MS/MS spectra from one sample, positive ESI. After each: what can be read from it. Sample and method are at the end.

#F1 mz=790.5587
60.0810:6[C3H10N+] 71.0729:4 86.0963:32[C5H12N+] 87.0996:3 98.9840:4 104.1069:2 124.9997:23[C2H6O4P+] 184.0732:100[C5H15NO4P+] 185.0767:9 186.0775:4 605.5441:1
Annotation: Tentatively the lipid PC 34:2;O2 (C42H80NO10P, [M+H]+). Eluted at 214 s.

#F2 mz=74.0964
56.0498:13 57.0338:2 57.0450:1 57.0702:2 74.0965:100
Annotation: Ion formula probably C4H12N+. May be an in-source fragment. Eluted at 223 s.

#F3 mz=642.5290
55.0546:40[C4H7+] 57.0702:61[C4H9+] 67.0544:100[C5H7+] 69.0700:36[C5H9+] 71.0856:39[C5H11+] 79.0543:46[C6H7+] 81.0699:89[C6H9+] 83.0856:30[C6H11+] 91.0541:38[C7H7+] 93.0699:56[C7H9+] 95.0855:64[C7H11+] 105.0699:26[C8H9+] 107.0856:29[C8H11+] 109.1012:46[C8H13+] 261.2213:27[C18H29O+] 313.2736:77[C19H37O3+] 335.2586:29[C21H35O3+] 507.4035:51
Annotation: Ion formula probably C37H72NO7+. This scan alone may not settle the call. Eluted at 226 s.

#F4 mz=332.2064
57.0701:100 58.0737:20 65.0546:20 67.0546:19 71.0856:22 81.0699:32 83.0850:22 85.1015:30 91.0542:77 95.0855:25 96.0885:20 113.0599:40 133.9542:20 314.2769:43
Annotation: Low-mass fragments fit 113.0599 C6H9O2+, 95.0855 C7H11+, 91.0542 C7H7+, 85.1015 C6H13+, 83.0850 C6H11+, 81.0699 C6H9+, 71.0856 C5H11+, 67.0546 C5H7+, 57.0701 C4H9+. Commonly read as 91.0542 (benzyl or tropylium), though other structures fit. Eluted at 222 s.

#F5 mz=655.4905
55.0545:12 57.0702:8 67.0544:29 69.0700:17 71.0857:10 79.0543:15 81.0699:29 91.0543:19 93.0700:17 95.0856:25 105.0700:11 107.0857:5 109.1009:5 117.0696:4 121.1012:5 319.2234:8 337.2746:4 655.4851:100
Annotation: Low-mass fragments fit 117.0696 C9H9+, 109.1009 C8H13+, 107.0857 C8H11+, 105.0700 C8H9+, 95.0856 C7H11+, 93.0700 C7H9+, 91.0543 C7H7+, 81.0699 C6H9+, 79.0543 C6H7+, 71.0857 C5H11+, 69.0700 C5H9+, 67.0544 C5H7+, 57.0702 C4H9+, 55.0545 C4H7+. Commonly read as 91.0543 (benzyl or tropylium), though other structures fit. Tentative formulas, best first: C41H67O6+ (93% of fragment height). Eluted at 223 s.

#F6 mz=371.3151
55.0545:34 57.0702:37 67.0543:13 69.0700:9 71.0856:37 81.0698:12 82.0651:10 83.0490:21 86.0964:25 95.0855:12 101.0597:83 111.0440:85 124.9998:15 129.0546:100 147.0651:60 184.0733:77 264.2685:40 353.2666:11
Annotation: Low-mass fragments fit 147.0651 C6H11O4+, 129.0546 C6H9O3+, 111.0440 C6H7O2+, 101.0597 C5H9O2+, 95.0855 C7H11+, 86.0964 C5H12N+, 83.0490 C5H7O+, 82.0651 C5H8N+, 81.0698 C6H9+, 71.0856 C5H11+, 69.0700 C5H9+, 67.0543 C5H7+, 57.0702 C4H9+, 55.0545 C4H7+. Eluted at 215 s.

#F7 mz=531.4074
55.0181:7[C3H3O+] 55.0545:3 57.0701:32[C4H9+] 58.9952:6[C2H3S+] 62.9901:2 69.0699:6[C5H9+] 71.0855:20[C5H11+] 73.0284:24[C3H5O2+] 77.0055:13[C2H5OS+] 83.0854:4 85.1011:12[C6H13+] 97.1011:7[C7H13+] 105.0004:100[C3H5O2S+] 111.1167:6[C8H15+] 123.0109:3 273.1882:3 291.1985:2 345.2091:8[C18H33O4S+]
Annotation: [M+H]+ of C30H58O5S; probably CCCCCCCCCCCCOC(=O)CCSCCC(=O)OCCCCCCC(O)CCCCC or a near isomer. Likely class: Carboxylic acids and derivatives. Eluted at 224 s.
Chance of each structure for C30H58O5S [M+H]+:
- Didodecyl 3,3'-sulphinylbispropionate, CCCCCCCCCCCCOC(=O)CC[S+]([O-])CCC(=O)OCCCCCCCCCCCC (30%)
- CCCCCCCCCCCCOC(=O)CCSCCC(=O)OCCCCCCC(O)CCCCC (5%)
- CCCCCCCCCCCCOC(=O)CCSCC(O)C(=O)OCCCCCCCCCCCC (4%)
- CC(C)CCCCCCCCCOC(=O)CC[S+]([O-])CCC(=O)OCCCCCCCCCC(C)C (in silico) (3%)
- CCCCCCCCCCCCOC(=O)CCSCCC(=O)OCCCCCCCCCCCCO (in silico) (3%)
- something else (55%)

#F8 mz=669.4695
55.0545:24[C4H7+] 67.0544:45[C5H7+] 69.0701:19[C5H9+] 71.0855:9[C5H11+] 79.0542:22[C6H7+] 81.0699:41[C6H9+] 83.0853:16[C6H11+] 91.0540:15[C7H7+] 93.0699:19[C7H9+] 95.0854:29[C7H11+] 97.1014:9[C7H13+] 105.0701:9[C8H9+] 107.0856:14[C8H11+] 109.1014:13[C8H13+] 121.1012:9 277.2169:8[C18H29O2+] 333.2032:23[C18H30NaO4+] 669.4692:100[C39H66NaO7+ (precursor)]
Annotation: Ion formula probably C39H66NaO7+. Eluted at 217 s.

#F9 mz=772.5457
60.0810:7[C3H10N+] 71.0729:4 86.0963:33[C5H12N+] 98.9841:4[H4O4P+] 104.1069:3 124.9997:23[C2H6O4P+] 184.0732:100[C5H15NO4P+]
Annotation: Probably PC 34:3;O, C42H78NO9P, as [M+H]+. Eluted at 217 s.

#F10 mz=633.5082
55.0546:43[C4H7+] 57.0702:33[C4H9+] 67.0544:100[C5H7+] 69.0700:54[C5H9+] 71.0856:29[C5H11+] 79.0542:46[C6H7+] 81.0699:97[C6H9+] 82.0652:33 83.0855:36[C6H11+] 91.0543:28[C7H7+] 93.0700:54[C7H9+] 95.0855:71[C7H11+] 97.1011:27[C7H13+] 107.0857:27[C8H11+] 109.1013:38[C8H13+] 264.2688:92 265.2724:69 339.2896:40[C21H39O3+]
Annotation: Ion formula probably C39H69O6+. Eluted at 228 s.

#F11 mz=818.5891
60.0810:7[C3H10N+] 71.0730:4 86.0963:34[C5H12N+] 98.9841:5[H4O4P+] 104.1069:3 124.9997:24[C2H6O4P+] 184.0732:100[C5H15NO4P+] 185.0768:3 186.0777:1
Annotation: Tentatively the lipid PC 36:2;O2 (C44H84NO10P, [M+H]+). Eluted at 211 s.

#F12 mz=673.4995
55.0545:9[C4H7+] 67.0543:11[C5H7+] 69.0699:11[C5H9+] 81.0699:13[C6H9+] 93.0700:7[C7H9+] 95.0853:10[C7H11+] 107.0856:3[C8H11+] 184.0738:6[C9H12O4+•] 209.1155:7[C10H18NaO3+] 235.1299:25[C12H20NaO3+] 261.1461:13[C14H22NaO3+] 277.1405:12[C14H22NaO4+] 335.2186:29[C18H32NaO4+] 339.2903:6 347.2200:11[C19H32NaO4+] 349.2366:7[C21H33O4+] 391.2440:18 673.5004:100[C39H70NaO7+ (precursor)]
Annotation: Ion formula probably C39H70NaO7+. Eluted at 219 s.

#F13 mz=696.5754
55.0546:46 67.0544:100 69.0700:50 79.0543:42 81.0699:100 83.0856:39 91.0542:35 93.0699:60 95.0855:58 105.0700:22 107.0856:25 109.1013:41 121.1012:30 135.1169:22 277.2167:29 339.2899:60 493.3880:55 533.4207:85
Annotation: Low-mass fragments fit 135.1169 C10H15+, 109.1013 C8H13+, 107.0856 C8H11+, 105.0700 C8H9+, 95.0855 C7H11+, 93.0699 C7H9+, 91.0542 C7H7+, 83.0856 C6H11+, 81.0699 C6H9+, 79.0543 C6H7+, 69.0700 C5H9+, 67.0544 C5H7+, 55.0546 C4H7+. Commonly read as 91.0542 (benzyl or tropylium), though other structures fit. Eluted at 227 s.

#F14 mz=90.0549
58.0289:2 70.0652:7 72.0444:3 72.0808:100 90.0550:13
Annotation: Ion formula C3H8NO2+; adduct and structure open. Much of the strong signal is not assigned to this ion. Eluted at 214 s.

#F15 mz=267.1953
55.0546:49[C4H7+] 57.0702:37[C4H9+] 67.0543:67[C5H7+] 69.0700:63[C5H9+] 79.0542:37[C6H7+] 81.0699:92[C6H9+] 83.0855:41[C6H11+] 93.0699:62[C7H9+] 95.0855:56[C7H11+] 97.0648:24[C6H9O+] 107.0855:41[C8H11+] 121.1011:35 135.1167:37[C10H15+] 149.1324:41[C11H17+] 155.1066:24[C9H15O2+] 184.0995:100 219.2108:40 237.2209:34
Annotation: Ion formula probably C16H27O3+. Eluted at 218 s.

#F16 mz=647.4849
55.0544:11[C4H7+] 57.0701:9[C4H9+] 67.0544:21[C5H7+] 69.0701:13[C5H9+] 71.0856:7[C5H11+] 79.0543:10[C6H7+] 81.0698:18[C6H9+] 91.0545:8[C7H7+] 93.0699:8[C7H9+] 95.0854:14[C7H11+] 105.0701:4[C8H9+] 107.0852:3[C8H11+] 119.0853:4[C9H11+] 121.1011:4 293.2115:9[C18H29O3+] 335.2204:14 391.2466:14[C21H36NaO5+] 647.4845:100[C37H68NaO7+ (precursor)]
Annotation: Ion formula probably C37H68NaO7+. Eluted at 217 s.

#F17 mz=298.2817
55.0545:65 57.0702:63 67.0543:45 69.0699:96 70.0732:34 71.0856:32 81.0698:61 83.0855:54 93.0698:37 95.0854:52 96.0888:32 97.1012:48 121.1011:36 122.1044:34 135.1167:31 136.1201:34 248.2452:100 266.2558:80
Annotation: Ion formula C19H37O2+; adduct and structure open. Likely class: Fatty Acyls. What was isolated is the M+1 isotope of that ion. Eluted at 214 s.

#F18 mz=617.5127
55.0546:43[C4H7+] 57.0702:24[C4H9+] 67.0543:89[C5H7+] 69.0700:51[C5H9+] 79.0542:55[C6H7+] 81.0699:96[C6H9+] 83.0855:33[C6H11+] 91.0542:32[C7H7+] 93.0699:68[C7H9+] 95.0855:85[C7H11+] 105.0698:27[C8H9+] 107.0855:36[C8H11+] 109.1011:33[C8H13+] 119.0855:24[C9H11+] 121.1011:35 135.1169:24[C10H15+] 339.2892:30[C21H39O3+] 617.5122:100[C39H69O5+ (precursor)]
Annotation: Ion formula probably C39H69O5+. Eluted at 228 s.

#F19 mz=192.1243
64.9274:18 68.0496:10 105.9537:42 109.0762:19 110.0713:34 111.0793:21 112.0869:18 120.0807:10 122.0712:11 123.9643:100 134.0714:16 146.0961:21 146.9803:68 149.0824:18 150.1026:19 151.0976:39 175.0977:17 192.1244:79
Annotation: Ion formula probably C9H14N5+. Eluted at 228 s.

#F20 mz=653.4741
55.0546:6[C4H7+] 57.0337:2[C3H5O+] 67.0544:11[C5H7+] 69.0700:6[C5H9+] 79.0543:4[C6H7+] 81.0699:11[C6H9+] 83.0856:3[C6H11+] 91.0542:3[C7H7+] 93.0699:5[C7H9+] 95.0855:9[C7H11+] 105.0696:3[C8H9+] 107.0858:3[C8H11+] 109.1012:3[C8H13+] 119.0855:2[C9H11+] 317.2085:37[C18H30NaO3+] 337.2728:3[C21H37O3+] 373.2347:9[C21H34NaO4+] 653.4744:100[C39H66NaO6+ (precursor)]
Annotation: Ion formula probably C39H66NaO6+. Eluted at 224 s.

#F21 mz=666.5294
55.0546:30[C4H7+] 67.0543:100[C5H7+] 69.0700:26[C5H9+] 79.0543:42[C6H7+] 81.0699:84[C6H9+] 83.0855:16[C6H11+] 91.0542:32[C7H7+] 93.0699:47[C7H9+] 95.0855:60[C7H11+] 105.0699:21[C8H9+] 107.0854:24[C8H11+] 109.1012:32[C8H13+] 119.0855:15[C9H11+] 121.1011:17 335.2579:14[C21H35O3+] 337.2734:33[C21H37O3+] 491.3736:20[C30H51O5+] 531.4048:31
Annotation: Likely formula C39H68O7 ([M+NH4]+, ion C39H72NO7+). This ion alone may not settle the call. Eluted at 220 s.

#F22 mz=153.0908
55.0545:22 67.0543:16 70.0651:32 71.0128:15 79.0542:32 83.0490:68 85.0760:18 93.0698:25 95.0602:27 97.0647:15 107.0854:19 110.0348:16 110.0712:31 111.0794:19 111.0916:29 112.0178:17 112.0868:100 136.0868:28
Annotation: Precursor loses C2H2O to 111.0794, CH2O2 to 107.0854, C2H4O2 to 93.0698. Low-mass fragments fit 136.0868 C7H10N3+, 112.0868 C5H10N3+, 111.0916 C6H11N2+, 110.0712 C5H8N3+, 110.0348 C4H4N3O+, 107.0854 C8H11+, 97.0647 C6H9O+, 95.0602 C5H7N2+, 93.0698 C7H9+, 85.0760 C4H9N2+, 83.0490 C5H7O+, 79.0542 C6H7+, 71.0128 C3H3O2+, 67.0543 C5H7+, 55.0545 C4H7+. Commonly read as 110.0712 (histidine immonium), though other structures fit. Eluted at 215 s.

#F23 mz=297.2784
55.0545:63[C4H7+] 57.0702:58[C4H9+] 67.0543:39[C5H7+] 69.0699:100[C5H9+] 71.0855:31[C5H11+] 81.0698:66[C6H9+] 83.0855:63[C6H11+] 93.0699:45[C7H9+] 95.0855:68[C7H11+] 97.0648:27[C6H9O+] 97.1011:52[C7H13+] 107.0854:39[C8H11+] 109.1011:36[C8H13+] 121.1011:46 135.1167:52[C10H15+] 149.1324:34[C11H17+] 247.2419:83[C18H31+] 265.2524:70[C18H33O+]
Annotation: Tentatively the lipid FA 18:1 methyl ester (C19H36O2, [M+H]+). Eluted at 215 s.

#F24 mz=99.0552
54.0340:1 55.0545:2 56.0498:31[C3H6N+] 57.0450:7[C2H5N2+] 58.0290:14[C2H4NO+] 58.0654:12 67.0417:2 69.0448:1 70.0651:2 71.0603:4[C3H7N2+] 72.0444:7[C3H6NO+] 72.0807:1 80.0493:1 81.0447:6[C4H5N2+] 81.0699:1 82.0287:2[C4H4NO+] 82.0651:38 99.0553:100[C4H7N2O+ (precursor)]
Annotation: Ion formula C4H7N2O+; adduct and structure open. Eluted at 229 s.

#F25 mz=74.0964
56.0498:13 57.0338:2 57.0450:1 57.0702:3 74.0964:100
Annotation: Ion formula probably C4H12N+. Eluted at 211 s.

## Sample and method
Organism: Mus musculus
MS platform: Q Exactive
Preparation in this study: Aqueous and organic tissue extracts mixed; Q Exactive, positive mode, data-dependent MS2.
Method: Q Exactive, positive mode, ddMS2
Material: oesophagus tissue
Extract: aqueous and organic extracts mixed
Study: Mice GIMap Oesophagus Positive
Accession: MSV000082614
